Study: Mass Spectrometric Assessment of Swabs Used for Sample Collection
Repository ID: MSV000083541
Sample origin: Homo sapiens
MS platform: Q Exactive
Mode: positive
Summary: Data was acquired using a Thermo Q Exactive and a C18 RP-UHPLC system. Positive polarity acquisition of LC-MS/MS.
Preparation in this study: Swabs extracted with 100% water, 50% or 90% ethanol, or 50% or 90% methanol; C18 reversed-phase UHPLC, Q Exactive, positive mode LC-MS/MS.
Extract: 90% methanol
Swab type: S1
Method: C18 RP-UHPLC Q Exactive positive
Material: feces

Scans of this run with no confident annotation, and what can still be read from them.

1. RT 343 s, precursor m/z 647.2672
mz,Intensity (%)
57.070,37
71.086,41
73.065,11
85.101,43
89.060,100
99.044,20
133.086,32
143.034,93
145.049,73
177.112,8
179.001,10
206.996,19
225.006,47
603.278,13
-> Mass differences fit CO2 to 603.278. By mass alone: 145.049 C6H9O4+, 143.034 C6H7O4+, 99.044 C5H7O2+, 89.060 C4H9O2+, 85.101 C6H13+, 73.065 C4H9O+, 71.086 C5H11+, 57.070 C4H9+. No confident formula. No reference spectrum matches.

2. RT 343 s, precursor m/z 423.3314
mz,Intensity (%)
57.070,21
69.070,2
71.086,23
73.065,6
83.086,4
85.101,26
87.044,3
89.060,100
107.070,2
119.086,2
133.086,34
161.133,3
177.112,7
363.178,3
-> Tentatively CCCCCCCCCCOCCOCCOCCOCCOCCOCCO or a related isomer (C22H46O7, [M+H]+).
Peak assignments: 57.070: C4H9+ | 71.086: C5H11+ | 73.065: C4H9O+ | 85.101: C6H13+ | 89.060: C4H9O2+
Candidates for C22H46O7 [M+H]+, with the chance of each: CCCCCCCCCCOCCOCCOCCOCCOCCOCCO: 0.60 | something else: 0.40

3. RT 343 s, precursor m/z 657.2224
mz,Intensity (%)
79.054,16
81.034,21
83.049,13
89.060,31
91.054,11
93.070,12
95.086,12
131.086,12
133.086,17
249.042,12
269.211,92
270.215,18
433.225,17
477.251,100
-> By mass alone: 95.086 C7H11+, 93.070 C7H9+, 91.054 C7H7+, 89.060 C4H9O2+, 83.049 C5H7O+, 81.034 C5H5O+, 79.054 C6H7+. No confident formula. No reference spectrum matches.

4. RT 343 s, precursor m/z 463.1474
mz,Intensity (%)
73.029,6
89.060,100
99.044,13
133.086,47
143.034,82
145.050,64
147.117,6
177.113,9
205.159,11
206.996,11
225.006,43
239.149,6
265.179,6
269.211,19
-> Tentatively O=C(O)CC(C(=O)OCCOCCOCCOCCOCCOCCO)S(=O)(=O)O or a related isomer (C16H30O13S, [M+H]+).
Peak assignments: 73.029: C3H5O2+ | 89.060: C4H9O2+ | 99.044: C5H7O2+ | 143.034: C6H7O4+ | 145.050: C6H9O4+ | 147.117: C11H15+ | 205.159: C14H21O+ | 206.996: C6H7O6S+ | 225.006: C6H9O7S+ | 239.149: C10H23O6+
Candidates for C16H30O13S [M+H]+, with the chance of each: O=C(O)CC(C(=O)OCCOCCOCCOCCOCCOCCO)S(=O)(=O)O: 0.45 | O=C(CC(C(=O)O)S(=O)(=O)O)OCCOCCOCCOCCOCCOCCO (in silico): 0.03 | something else: 0.52

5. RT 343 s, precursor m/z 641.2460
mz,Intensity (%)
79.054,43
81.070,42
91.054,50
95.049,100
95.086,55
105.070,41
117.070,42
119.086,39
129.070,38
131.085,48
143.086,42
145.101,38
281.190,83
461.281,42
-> By mass alone: 145.101 C11H13+, 143.086 C11H11+, 129.070 C10H9+, 119.086 C9H11+, 117.070 C9H9+, 105.070 C8H9+, 95.086 C7H11+, 95.049 C6H7O+, 91.054 C7H7+, 81.070 C6H9+, 79.054 C6H7+. No confident formula. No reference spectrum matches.

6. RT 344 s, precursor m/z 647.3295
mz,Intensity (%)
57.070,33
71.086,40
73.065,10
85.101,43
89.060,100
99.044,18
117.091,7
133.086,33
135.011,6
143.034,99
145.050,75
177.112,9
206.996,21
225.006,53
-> Best ion formula, uncertain: C28H55O14S+.
Peak assignments: 57.070: C4H9+ | 71.086: C5H11+ | 73.065: C4H9O+ | 85.101: C6H13+ | 89.060: C4H9O2+ | 99.044: C5H7O2+ | 117.091: C6H13O2+ | 135.011: C4H7O3S+ | 143.034: C6H7O4+ | 145.050: C6H9O4+ | 206.996: C6H7O6S+ | 225.006: C6H9O7S+

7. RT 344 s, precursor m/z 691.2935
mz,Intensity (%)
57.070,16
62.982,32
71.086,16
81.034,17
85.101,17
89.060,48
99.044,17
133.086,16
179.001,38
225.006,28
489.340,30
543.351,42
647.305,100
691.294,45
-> Mass differences fit CO2 to 647.305. By mass alone: 99.044 C5H7O2+, 89.060 C4H9O2+, 85.101 C6H13+, 81.034 C5H5O+, 71.086 C5H11+, 57.070 C4H9+. No confident formula. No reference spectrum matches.

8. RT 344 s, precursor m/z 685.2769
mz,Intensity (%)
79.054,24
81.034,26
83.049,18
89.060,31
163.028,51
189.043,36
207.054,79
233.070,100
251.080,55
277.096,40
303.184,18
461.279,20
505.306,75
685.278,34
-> By mass alone: 89.060 C4H9O2+, 83.049 C5H7O+, 81.034 C5H5O+, 79.054 C6H7+. No confident formula. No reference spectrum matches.

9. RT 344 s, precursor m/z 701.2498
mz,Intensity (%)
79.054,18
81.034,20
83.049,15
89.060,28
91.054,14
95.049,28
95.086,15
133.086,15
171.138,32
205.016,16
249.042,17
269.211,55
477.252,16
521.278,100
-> By mass alone: 171.138 C10H19O2+, 95.086 C7H11+, 95.049 C6H7O+, 91.054 C7H7+, 89.060 C4H9O2+, 83.049 C5H7O+, 81.034 C5H5O+, 79.054 C6H7+. No confident formula. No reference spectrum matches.

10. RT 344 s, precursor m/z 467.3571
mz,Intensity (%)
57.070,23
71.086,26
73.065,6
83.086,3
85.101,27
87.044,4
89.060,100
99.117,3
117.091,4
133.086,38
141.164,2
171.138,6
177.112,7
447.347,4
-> Tentatively CCCCCCCCCCOCCOCCOCCOCCOCCOCCOCCO or a related isomer (C24H50O8, [M+H]+).
Peak assignments: 57.070: C4H9+ | 71.086: C5H11+ | 73.065: C4H9O+ | 85.101: C6H13+ | 89.060: C4H9O2+ | 117.091: C6H13O2+ | 171.138: C10H19O2+
Candidates for C24H50O8 [M+H]+, with the chance of each: CCCCCCCCCCOCCOCCOCCOCCOCCOCCOCCO: 0.55 | something else: 0.45

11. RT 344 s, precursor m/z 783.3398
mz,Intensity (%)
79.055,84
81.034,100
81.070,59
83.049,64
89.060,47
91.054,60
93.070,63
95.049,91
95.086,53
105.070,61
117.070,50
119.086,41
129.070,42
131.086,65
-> By mass alone: 129.070 C10H9+, 119.086 C9H11+, 117.070 C9H9+, 105.070 C8H9+, 95.086 C7H11+, 95.049 C6H7O+, 93.070 C7H9+, 91.054 C7H7+, 89.060 C4H9O2+, 83.049 C5H7O+, 81.070 C6H9+, 81.034 C5H5O+, 79.055 C6H7+. No confident formula. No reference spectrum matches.

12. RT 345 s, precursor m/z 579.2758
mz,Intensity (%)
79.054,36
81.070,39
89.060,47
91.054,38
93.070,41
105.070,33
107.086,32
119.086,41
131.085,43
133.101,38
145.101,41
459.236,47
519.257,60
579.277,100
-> Best ion formula, uncertain: C28H44NaO11+.
Peak assignments: 79.054: C6H7+ | 81.070: C6H9+ | 89.060: C4H9O2+ | 91.054: C7H7+ | 93.070: C7H9+ | 105.070: C8H9+ | 107.086: C8H11+ | 119.086: C9H11+ | 145.101: C11H13+ | 459.236: C24H36NaO7+ | 519.257: C26H40NaO9+ loss of C2H4O2 | 579.277: C28H44NaO11+ (precursor)

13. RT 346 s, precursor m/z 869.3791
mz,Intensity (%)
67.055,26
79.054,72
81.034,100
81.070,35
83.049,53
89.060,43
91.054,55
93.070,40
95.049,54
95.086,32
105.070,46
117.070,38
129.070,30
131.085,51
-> Best ion formula, uncertain: C40H62NaO19+. This spectrum alone may not be enough to confirm it.
Peak assignments: 67.055: C5H7+ | 79.054: C6H7+ | 81.034: C5H5O+ | 81.070: C6H9+ | 83.049: C5H7O+ | 89.060: C4H9O2+ | 91.054: C7H7+ | 93.070: C7H9+ | 95.049: C6H7O+ | 95.086: C7H11+ | 105.070: C8H9+ | 117.070: C9H9+ | 129.070: C10H9+

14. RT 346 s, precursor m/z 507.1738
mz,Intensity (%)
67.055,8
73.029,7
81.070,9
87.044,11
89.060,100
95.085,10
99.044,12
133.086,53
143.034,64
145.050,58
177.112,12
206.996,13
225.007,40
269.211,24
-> Best ion formula, uncertain: C18H35O14S+.
Peak assignments: 67.055: C5H7+ | 73.029: C3H5O2+ | 81.070: C6H9+ | 87.044: C4H7O2+ | 89.060: C4H9O2+ | 95.085: C7H11+ | 99.044: C5H7O2+ | 143.034: C6H7O4+ | 145.050: C6H9O4+ | 206.996: C6H7O6S+ | 225.007: C6H9O7S+ | 269.211: C16H29O3+
Candidates for C18H34O14S [M+H]+, with the chance of each: O=C(O)CC(C(=O)OCCOCCOCCOCCOCCOCCOCCO)S(=O)(=O)O (in silico): 0.09 | O=C(CC(C(=O)O)S(=O)(=O)O)OCCOCCOCCOCCOCCOCCOCCO (in silico): 0.05 | something else: 0.86

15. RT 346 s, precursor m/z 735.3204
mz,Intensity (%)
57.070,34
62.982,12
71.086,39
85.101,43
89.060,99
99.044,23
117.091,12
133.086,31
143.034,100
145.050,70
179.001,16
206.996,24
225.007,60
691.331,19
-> Mass differences fit CO2 to 691.331. By mass alone: 145.050 C6H9O4+, 143.034 C6H7O4+, 117.091 C6H13O2+, 99.044 C5H7O2+, 89.060 C4H9O2+, 85.101 C6H13+, 71.086 C5H11+, 57.070 C4H9+. No confident formula. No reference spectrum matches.

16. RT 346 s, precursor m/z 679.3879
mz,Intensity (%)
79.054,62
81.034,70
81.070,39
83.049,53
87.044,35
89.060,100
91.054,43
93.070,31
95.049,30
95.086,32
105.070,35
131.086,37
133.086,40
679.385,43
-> Tentative formulas, best first: C33H59O14+, score 0.56. The first would be C33H58O14 as [M+H]+. If C33H59O14+: fragments: 105.070 C8H9+, 95.086 C7H11+, 95.049 C6H7O+, 93.070 C7H9+, 91.054 C7H7+, 89.060 C4H9O2+, 87.044 C4H7O2+, 83.049 C5H7O+, 81.070 C6H9+, 81.034 C5H5O+, 79.054 C6H7+. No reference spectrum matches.

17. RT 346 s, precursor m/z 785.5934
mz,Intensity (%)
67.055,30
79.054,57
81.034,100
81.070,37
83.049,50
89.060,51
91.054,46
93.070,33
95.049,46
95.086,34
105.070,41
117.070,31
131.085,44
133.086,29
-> Ion formula C48H81O8+; adduct and structure open. This scan alone may not settle the call.
Peak assignments: 67.055: C5H7+ | 79.054: C6H7+ | 81.034: C5H5O+ | 81.070: C6H9+ | 83.049: C5H7O+ | 91.054: C7H7+ | 93.070: C7H9+ | 95.049: C6H7O+ | 95.086: C7H11+ | 105.070: C8H9+ | 117.070: C9H9+
Candidates for C24H40O4 [2M+H]+, with the chance of each: Deoxycholic acid, CC(CCC(=O)O)C1CCC2C3CCC4CC(O)CCC4(C)C3CC(O)C12C: 0.30 | ChenoDeoxyCholic acid, CC(CCC(=O)O)C1CCC2C3C(O)CC4CC(O)CCC4(C)C3CCC12C: 0.08 | CC(CCC(=O)O)C1CCC2C3CCC4CC(O)CCC4(C)C3C(O)CC12C: 0.06 | 1beta,3alpha-Dihydroxy-5beta-cholan-24-oic Acid, CC(CCC(=O)O)C1CCC2C3CCC4CC(O)CC(O)C4(C)C3CCC12C: 0.04 | Hyodeoxycholic acid, CC(CCC(=O)O)C1CCC2C3CC(O)C4CC(O)CCC4(C)C3CCC12C: 0.03 | something else: 0.49

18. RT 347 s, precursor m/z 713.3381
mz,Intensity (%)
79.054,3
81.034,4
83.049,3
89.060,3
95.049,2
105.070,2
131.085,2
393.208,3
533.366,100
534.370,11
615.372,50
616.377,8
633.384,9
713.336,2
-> Tentative formulas, best first: C36H57O10S2+, score 0.53. The first would be C36H56O10S2 as [M+H]+. If C36H57O10S2+: main product ions: 633.384 C36H57O7S+, 615.372 C36H55O6S+, 533.366 C32H53O4S+, 81.034 C5H5O+. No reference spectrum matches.

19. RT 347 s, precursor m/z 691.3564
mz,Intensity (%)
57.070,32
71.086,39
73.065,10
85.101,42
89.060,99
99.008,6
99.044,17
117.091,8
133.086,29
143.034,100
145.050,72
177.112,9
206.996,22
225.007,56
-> By mass alone: 145.050 C6H9O4+, 143.034 C6H7O4+, 117.091 C6H13O2+, 99.044 C5H7O2+, 99.008 C4H3O3+, 89.060 C4H9O2+, 85.101 C6H13+, 73.065 C4H9O+, 71.086 C5H11+, 57.070 C4H9+. No confident formula. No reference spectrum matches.

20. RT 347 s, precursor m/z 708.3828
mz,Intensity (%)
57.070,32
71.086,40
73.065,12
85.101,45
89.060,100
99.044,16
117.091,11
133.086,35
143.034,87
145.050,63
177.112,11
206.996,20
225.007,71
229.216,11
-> By mass alone: 145.050 C6H9O4+, 143.034 C6H7O4+, 117.091 C6H13O2+, 99.044 C5H7O2+, 89.060 C4H9O2+, 85.101 C6H13+, 73.065 C4H9O+, 71.086 C5H11+, 57.070 C4H9+. No confident formula. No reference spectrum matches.

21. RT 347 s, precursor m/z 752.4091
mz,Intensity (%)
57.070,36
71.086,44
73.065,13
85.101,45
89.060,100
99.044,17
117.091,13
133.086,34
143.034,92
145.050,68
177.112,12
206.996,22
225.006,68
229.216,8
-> By mass alone: 145.050 C6H9O4+, 143.034 C6H7O4+, 117.091 C6H13O2+, 99.044 C5H7O2+, 89.060 C4H9O2+, 85.101 C6H13+, 73.065 C4H9O+, 71.086 C5H11+, 57.070 C4H9+. No confident formula. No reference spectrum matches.

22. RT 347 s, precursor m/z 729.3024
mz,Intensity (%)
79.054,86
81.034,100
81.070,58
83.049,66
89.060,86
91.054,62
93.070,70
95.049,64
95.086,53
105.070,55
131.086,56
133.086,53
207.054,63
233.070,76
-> By mass alone: 105.070 C8H9+, 95.086 C7H11+, 95.049 C6H7O+, 93.070 C7H9+, 91.054 C7H7+, 89.060 C4H9O2+, 83.049 C5H7O+, 81.070 C6H9+, 81.034 C5H5O+, 79.054 C6H7+. No confident formula. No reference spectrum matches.

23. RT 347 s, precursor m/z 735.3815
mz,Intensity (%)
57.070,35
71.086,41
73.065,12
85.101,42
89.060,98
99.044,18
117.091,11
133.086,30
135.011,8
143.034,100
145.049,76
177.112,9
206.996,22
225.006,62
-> By mass alone: 145.049 C6H9O4+, 143.034 C6H7O4+, 117.091 C6H13O2+, 99.044 C5H7O2+, 89.060 C4H9O2+, 85.101 C6H13+, 73.065 C4H9O+, 71.086 C5H11+, 57.070 C4H9+. No confident formula. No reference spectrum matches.

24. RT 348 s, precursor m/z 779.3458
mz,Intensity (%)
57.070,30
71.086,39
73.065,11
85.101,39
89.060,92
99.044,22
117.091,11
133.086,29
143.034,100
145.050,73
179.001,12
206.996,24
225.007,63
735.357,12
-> Mass differences fit CO2 to 735.357. By mass alone: 145.050 C6H9O4+, 143.034 C6H7O4+, 117.091 C6H13O2+, 99.044 C5H7O2+, 89.060 C4H9O2+, 85.101 C6H13+, 73.065 C4H9O+, 71.086 C5H11+, 57.070 C4H9+. No confident formula. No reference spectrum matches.

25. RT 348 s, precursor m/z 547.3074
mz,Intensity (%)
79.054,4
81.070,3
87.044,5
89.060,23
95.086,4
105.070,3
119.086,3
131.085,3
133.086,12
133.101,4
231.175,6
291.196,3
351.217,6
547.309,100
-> By mass alone: 119.086 C9H11+, 105.070 C8H9+, 95.086 C7H11+, 89.060 C4H9O2+, 87.044 C4H7O2+, 81.070 C6H9+, 79.054 C6H7+. No confident formula. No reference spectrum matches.

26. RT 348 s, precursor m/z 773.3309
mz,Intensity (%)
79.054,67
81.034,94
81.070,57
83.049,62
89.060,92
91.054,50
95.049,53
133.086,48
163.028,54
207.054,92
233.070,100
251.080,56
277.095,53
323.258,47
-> By mass alone: 95.049 C6H7O+, 91.054 C7H7+, 89.060 C4H9O2+, 83.049 C5H7O+, 81.070 C6H9+, 81.034 C5H5O+, 79.054 C6H7+. No confident formula. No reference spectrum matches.

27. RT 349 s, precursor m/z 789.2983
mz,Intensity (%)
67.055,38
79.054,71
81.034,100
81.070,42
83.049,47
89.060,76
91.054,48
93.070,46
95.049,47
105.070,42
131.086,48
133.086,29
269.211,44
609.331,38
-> By mass alone: 105.070 C8H9+, 95.049 C6H7O+, 93.070 C7H9+, 91.054 C7H7+, 89.060 C4H9O2+, 83.049 C5H7O+, 81.070 C6H9+, 81.034 C5H5O+, 79.054 C6H7+, 67.055 C5H7+. No confident formula. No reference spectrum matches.

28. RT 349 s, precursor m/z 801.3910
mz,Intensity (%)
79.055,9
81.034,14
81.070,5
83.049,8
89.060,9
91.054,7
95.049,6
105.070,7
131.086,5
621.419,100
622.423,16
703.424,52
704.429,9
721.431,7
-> By mass alone: 105.070 C8H9+, 95.049 C6H7O+, 91.054 C7H7+, 89.060 C4H9O2+, 83.049 C5H7O+, 81.070 C6H9+, 81.034 C5H5O+, 79.055 C6H7+. No confident formula. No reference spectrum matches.

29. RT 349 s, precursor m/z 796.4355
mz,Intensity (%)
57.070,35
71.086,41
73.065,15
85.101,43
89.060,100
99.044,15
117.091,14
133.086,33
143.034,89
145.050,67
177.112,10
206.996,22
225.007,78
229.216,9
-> By mass alone: 145.050 C6H9O4+, 143.034 C6H7O4+, 117.091 C6H13O2+, 99.044 C5H7O2+, 89.060 C4H9O2+, 85.101 C6H13+, 73.065 C4H9O+, 71.086 C5H11+, 57.070 C4H9+. No confident formula. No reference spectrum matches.
